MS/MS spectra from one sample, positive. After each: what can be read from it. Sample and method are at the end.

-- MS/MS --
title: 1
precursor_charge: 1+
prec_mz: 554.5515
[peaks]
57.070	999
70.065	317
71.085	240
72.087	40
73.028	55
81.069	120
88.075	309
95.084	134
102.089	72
Best ion formula, uncertain: C35H72NO3+. Eluted at 3.4 min.
Peaks: 95.084 = C7H11+; 81.069 = C6H9+; 73.028 = C3H5O2+; 71.085 = C5H11+; 57.070 = C4H9+

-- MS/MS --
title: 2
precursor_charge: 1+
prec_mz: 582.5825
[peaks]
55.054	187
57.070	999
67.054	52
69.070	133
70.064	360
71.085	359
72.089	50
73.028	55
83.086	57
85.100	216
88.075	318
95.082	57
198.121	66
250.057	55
Ranked ion formulas (unconfirmed): C37H76NO3+ (78% of fragment height). The first would be C37H75NO3 as [M+H]+. Under C37H76NO3+: fragment formulas: 88.075 C4H10NO+, 85.100 C6H13+, 83.086 C6H11+, 73.028 C3H5O2+, 71.085 C5H11+, 70.064 C4H8N+, 69.070 C5H9+, 67.054 C5H7+, 57.070 C4H9+, 55.054 C4H7+. Eluted at 3.4 min.

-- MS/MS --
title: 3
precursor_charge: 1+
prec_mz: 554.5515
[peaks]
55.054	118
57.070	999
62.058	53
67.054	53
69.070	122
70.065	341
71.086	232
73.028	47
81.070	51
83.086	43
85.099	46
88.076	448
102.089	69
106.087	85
Best ion formula, uncertain: C35H72NO3+. Eluted at 3.5 min.
Peaks: 83.086 = C6H11+; 81.070 = C6H9+; 73.028 = C3H5O2+; 71.086 = C5H11+; 69.070 = C5H9+; 67.054 = C5H7+; 57.070 = C4H9+; 55.054 = C4H7+

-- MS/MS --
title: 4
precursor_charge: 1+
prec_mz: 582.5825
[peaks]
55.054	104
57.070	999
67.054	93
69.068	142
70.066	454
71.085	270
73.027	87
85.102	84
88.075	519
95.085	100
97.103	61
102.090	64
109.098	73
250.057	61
Ranked ion formulas (unconfirmed): C37H76NO3+ (77% of fragment height). The first would be C37H75NO3 as [M+H]+. Under C37H76NO3+: peaks explained: 102.090 C5H12NO+, 95.085 C7H11+, 88.075 C4H10NO+, 85.102 C6H13+, 73.027 C3H5O2+, 71.085 C5H11+, 70.066 C4H8N+, 69.068 C5H9+, 67.054 C5H7+, 57.070 C4H9+, 55.054 C4H7+. Eluted at 3.4 min.

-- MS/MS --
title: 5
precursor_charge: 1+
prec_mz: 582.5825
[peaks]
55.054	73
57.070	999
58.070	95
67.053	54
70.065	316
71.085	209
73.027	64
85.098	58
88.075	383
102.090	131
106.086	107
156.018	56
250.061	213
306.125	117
Ranked ion formulas (unconfirmed): C37H76NO3+ (80% of fragment height). The first would be C37H75NO3 as [M+H]+. Under C37H76NO3+: peaks explained: 106.086 C4H12NO2+, 102.090 C5H12NO+, 88.075 C4H10NO+, 73.027 C3H5O2+, 71.085 C5H11+, 70.065 C4H8N+, 67.053 C5H7+, 57.070 C4H9+, 55.054 C4H7+. Eluted at 3.5 min.

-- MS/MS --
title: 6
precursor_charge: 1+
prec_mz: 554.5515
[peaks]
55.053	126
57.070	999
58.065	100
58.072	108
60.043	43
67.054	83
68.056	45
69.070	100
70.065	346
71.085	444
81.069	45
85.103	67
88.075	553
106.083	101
Best ion formula, uncertain: C35H72NO3+. Eluted at 3.4 min.
Peaks: 81.069 = C6H9+; 71.085 = C5H11+; 69.070 = C5H9+; 67.054 = C5H7+; 57.070 = C4H9+; 55.053 = C4H7+

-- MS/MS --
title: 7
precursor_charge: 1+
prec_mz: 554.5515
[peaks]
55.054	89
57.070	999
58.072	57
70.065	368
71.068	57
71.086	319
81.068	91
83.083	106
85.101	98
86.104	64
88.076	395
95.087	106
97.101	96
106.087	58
Best ion formula, uncertain: C35H72NO3+. Eluted at 3.4 min.
Peaks: 97.101 = C7H13+; 95.087 = C7H11+; 85.101 = C6H13+; 81.068 = C6H9+; 71.086 = C5H11+; 57.070 = C4H9+; 55.054 = C4H7+

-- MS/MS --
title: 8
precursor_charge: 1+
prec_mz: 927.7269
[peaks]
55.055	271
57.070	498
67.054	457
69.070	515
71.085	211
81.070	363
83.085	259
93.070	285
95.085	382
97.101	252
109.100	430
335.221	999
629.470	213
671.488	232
Best ion formula, uncertain: C55H100NaO9+. Eluted at 3.4 min.
Peaks: 671.488 = C39H68NaO7+; 97.101 = C7H13+; 95.085 = C7H11+; 93.070 = C7H9+; 83.085 = C6H11+; 81.070 = C6H9+; 71.085 = C5H11+; 69.070 = C5H9+; 67.054 = C5H7+; 57.070 = C4H9+; 55.055 = C4H7+

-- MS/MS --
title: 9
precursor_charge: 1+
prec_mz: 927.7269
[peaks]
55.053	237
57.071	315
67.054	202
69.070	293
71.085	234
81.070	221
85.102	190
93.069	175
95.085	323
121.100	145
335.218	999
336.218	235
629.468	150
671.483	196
Best ion formula, uncertain: C55H100NaO9+. Eluted at 3.4 min.
Peaks: 671.483 = C39H68NaO7+; 629.468 = C37H66NaO6+; 95.085 = C7H11+; 93.069 = C7H9+; 85.102 = C6H13+; 81.070 = C6H9+; 71.085 = C5H11+; 69.070 = C5H9+; 67.054 = C5H7+; 57.071 = C4H9+; 55.053 = C4H7+

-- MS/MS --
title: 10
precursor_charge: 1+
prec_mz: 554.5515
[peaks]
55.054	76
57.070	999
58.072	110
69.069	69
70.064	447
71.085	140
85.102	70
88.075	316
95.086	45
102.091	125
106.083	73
Best ion formula, uncertain: C35H72NO3+. Eluted at 3.4 min.
Peaks: 95.086 = C7H11+; 85.102 = C6H13+; 71.085 = C5H11+; 69.069 = C5H9+; 57.070 = C4H9+; 55.054 = C4H7+

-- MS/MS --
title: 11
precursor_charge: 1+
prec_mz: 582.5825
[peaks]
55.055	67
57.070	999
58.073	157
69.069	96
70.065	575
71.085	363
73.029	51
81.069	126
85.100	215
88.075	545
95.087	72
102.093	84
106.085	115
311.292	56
Ranked ion formulas (unconfirmed): C37H76NO3+ (77% of fragment height). The first would be C37H75NO3 as [M+H]+. Under C37H76NO3+: main product ions: 311.292 C20H39O2+, 106.085 C4H12NO2+, 88.075 C4H10NO+, 85.100 C6H13+, 81.069 C6H9+, 73.029 C3H5O2+, 71.085 C5H11+, 70.065 C4H8N+, 69.069 C5H9+, 57.070 C4H9+, 55.055 C4H7+. Eluted at 3.5 min.

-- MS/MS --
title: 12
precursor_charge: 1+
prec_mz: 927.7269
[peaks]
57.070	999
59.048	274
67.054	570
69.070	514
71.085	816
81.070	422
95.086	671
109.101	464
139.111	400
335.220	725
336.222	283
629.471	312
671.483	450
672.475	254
Best ion formula, uncertain: C55H100NaO9+. Eluted at 3.4 min.
Peaks: 671.483 = C39H68NaO7+; 139.111 = C9H15O+; 109.101 = C8H13+; 95.086 = C7H11+; 81.070 = C6H9+; 71.085 = C5H11+; 69.070 = C5H9+; 67.054 = C5H7+; 59.048 = C3H7O+; 57.070 = C4H9+

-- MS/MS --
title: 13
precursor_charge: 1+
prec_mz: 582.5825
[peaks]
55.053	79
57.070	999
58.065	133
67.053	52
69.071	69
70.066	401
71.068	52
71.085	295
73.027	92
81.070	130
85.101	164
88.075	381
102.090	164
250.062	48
Ranked ion formulas (unconfirmed): C37H76NO3+ (89% of fragment height). The first would be C37H75NO3 as [M+H]+. Under C37H76NO3+: peaks explained: 102.090 C5H12NO+, 88.075 C4H10NO+, 85.101 C6H13+, 81.070 C6H9+, 73.027 C3H5O2+, 71.085 C5H11+, 70.066 C4H8N+, 69.071 C5H9+, 67.053 C5H7+, 58.065 C3H8N+, 57.070 C4H9+, 55.053 C4H7+. Eluted at 3.5 min.

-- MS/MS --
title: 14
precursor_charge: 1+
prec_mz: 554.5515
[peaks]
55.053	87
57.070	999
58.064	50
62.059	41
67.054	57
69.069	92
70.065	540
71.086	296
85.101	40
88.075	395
Best ion formula, uncertain: C35H72NO3+. Eluted at 3.5 min.
Peaks: 85.101 = C6H13+; 71.086 = C5H11+; 69.069 = C5H9+; 67.054 = C5H7+; 57.070 = C4H9+; 55.053 = C4H7+

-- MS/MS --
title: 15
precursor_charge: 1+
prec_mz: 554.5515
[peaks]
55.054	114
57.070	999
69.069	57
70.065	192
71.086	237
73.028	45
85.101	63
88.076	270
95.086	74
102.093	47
Best ion formula, uncertain: C35H72NO3+. Eluted at 3.5 min.
Peaks: 95.086 = C7H11+; 85.101 = C6H13+; 73.028 = C3H5O2+; 71.086 = C5H11+; 69.069 = C5H9+; 57.070 = C4H9+; 55.054 = C4H7+

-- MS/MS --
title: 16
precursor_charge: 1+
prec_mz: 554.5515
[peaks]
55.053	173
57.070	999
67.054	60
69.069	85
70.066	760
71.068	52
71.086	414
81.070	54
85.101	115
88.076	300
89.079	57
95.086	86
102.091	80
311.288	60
Best ion formula, uncertain: C35H72NO3+. Eluted at 3.5 min.
Peaks: 95.086 = C7H11+; 85.101 = C6H13+; 81.070 = C6H9+; 71.086 = C5H11+; 69.069 = C5H9+; 67.054 = C5H7+; 57.070 = C4H9+; 55.053 = C4H7+

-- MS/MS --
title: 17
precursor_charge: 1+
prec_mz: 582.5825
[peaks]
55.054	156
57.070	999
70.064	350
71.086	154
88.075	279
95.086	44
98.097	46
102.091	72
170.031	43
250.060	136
Ranked ion formulas (unconfirmed): C37H76NO3+ (88% of fragment height). The first would be C37H75NO3 as [M+H]+. Under C37H76NO3+: main product ions: 102.091 C5H12NO+, 98.097 C6H12N+, 95.086 C7H11+, 88.075 C4H10NO+, 71.086 C5H11+, 70.064 C4H8N+, 57.070 C4H9+, 55.054 C4H7+. Eluted at 3.5 min.

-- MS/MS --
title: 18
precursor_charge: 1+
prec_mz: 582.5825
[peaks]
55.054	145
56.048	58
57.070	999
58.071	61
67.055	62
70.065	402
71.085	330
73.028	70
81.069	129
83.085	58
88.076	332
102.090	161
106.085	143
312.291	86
Ranked ion formulas (unconfirmed): C37H76NO3+ (89% of fragment height). The first would be C37H75NO3 as [M+H]+. Under C37H76NO3+: assigned ions: 312.291 C19H38NO2+, 106.085 C4H12NO2+, 102.090 C5H12NO+, 88.076 C4H10NO+, 83.085 C6H11+, 81.069 C6H9+, 73.028 C3H5O2+, 71.085 C5H11+, 70.065 C4H8N+, 67.055 C5H7+, 57.070 C4H9+, 56.048 C3H6N+, 55.054 C4H7+. Eluted at 3.4 min.

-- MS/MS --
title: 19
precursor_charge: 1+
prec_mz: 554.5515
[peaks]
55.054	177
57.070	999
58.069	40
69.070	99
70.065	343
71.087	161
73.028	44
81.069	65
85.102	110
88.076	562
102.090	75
Best ion formula, uncertain: C35H72NO3+. Eluted at 3.4 min.
Peaks: 85.102 = C6H13+; 81.069 = C6H9+; 73.028 = C3H5O2+; 71.087 = C5H11+; 69.070 = C5H9+; 57.070 = C4H9+; 55.054 = C4H7+

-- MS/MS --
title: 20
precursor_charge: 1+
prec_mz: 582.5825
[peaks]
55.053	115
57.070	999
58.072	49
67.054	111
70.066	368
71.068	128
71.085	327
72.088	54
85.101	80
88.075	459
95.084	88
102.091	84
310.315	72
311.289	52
Ranked ion formulas (unconfirmed): C37H76NO3+ (72% of fragment height). The first would be C37H75NO3 as [M+H]+. Under C37H76NO3+: peaks explained: 102.091 C5H12NO+, 95.084 C7H11+, 88.075 C4H10NO+, 85.101 C6H13+, 71.085 C5H11+, 70.066 C4H8N+, 67.054 C5H7+, 57.070 C4H9+, 55.053 C4H7+. Eluted at 3.5 min.

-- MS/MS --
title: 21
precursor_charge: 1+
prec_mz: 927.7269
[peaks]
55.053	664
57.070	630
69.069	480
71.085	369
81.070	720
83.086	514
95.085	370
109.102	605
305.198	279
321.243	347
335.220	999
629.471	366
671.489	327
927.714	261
Best ion formula, uncertain: C55H100NaO9+. Eluted at 3.4 min.
Peaks: 927.714 = precursor; 671.489 = C39H68NaO7+; 321.243 = C20H33O3+; 109.102 = C8H13+; 95.085 = C7H11+; 83.086 = C6H11+; 81.070 = C6H9+; 71.085 = C5H11+; 69.069 = C5H9+; 57.070 = C4H9+; 55.053 = C4H7+

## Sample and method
Species: Antarctic bacteria
Mass spectrometer: Agilent QTOF
Preparation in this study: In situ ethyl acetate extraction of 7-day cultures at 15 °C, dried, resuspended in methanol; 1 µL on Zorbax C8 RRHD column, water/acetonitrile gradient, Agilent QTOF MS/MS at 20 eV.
Medium: M2
Treatment: lipopolysaccharide (LPS)
Dataset: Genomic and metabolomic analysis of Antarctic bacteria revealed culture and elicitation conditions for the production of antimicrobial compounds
